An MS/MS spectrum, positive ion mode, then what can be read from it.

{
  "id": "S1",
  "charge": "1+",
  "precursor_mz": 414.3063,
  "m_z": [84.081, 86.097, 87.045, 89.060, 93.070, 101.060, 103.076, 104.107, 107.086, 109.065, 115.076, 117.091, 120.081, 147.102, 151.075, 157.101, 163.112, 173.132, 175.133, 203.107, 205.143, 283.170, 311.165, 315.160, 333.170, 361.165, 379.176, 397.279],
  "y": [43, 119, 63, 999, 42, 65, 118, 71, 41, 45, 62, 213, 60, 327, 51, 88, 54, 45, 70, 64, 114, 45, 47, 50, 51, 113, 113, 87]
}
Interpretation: By mass alone: 163.112 C11H15O+, 157.101 C12H13+, 147.102 C7H15O3+, 120.081 C8H10N+, 117.091 C6H13O2+, 115.076 C6H11O2+, 104.107 C5H14NO+, 103.076 C5H11O2+, 101.060 C5H9O2+, 89.060 C4H9O2+, 87.045 C4H7O2+, 86.097 C5H12N+. Commonly read as 89.060 (polyethylene glycol unit), though other structures fit. It comes off at 5.9 min.

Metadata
Source given for the study: Lingulodinium
Acquired on: Q Exactive
Study design: Environmental metabolomics of seawater dissolved organic matter and sea spray aerosol collected during a spring dinoflagellate red tide at a coastal pier. Samples were taken on successive days to follow changes over the bloom.
Material: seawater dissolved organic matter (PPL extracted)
Setting: coastal pier, red tide bloom
Method: positive mode
Study: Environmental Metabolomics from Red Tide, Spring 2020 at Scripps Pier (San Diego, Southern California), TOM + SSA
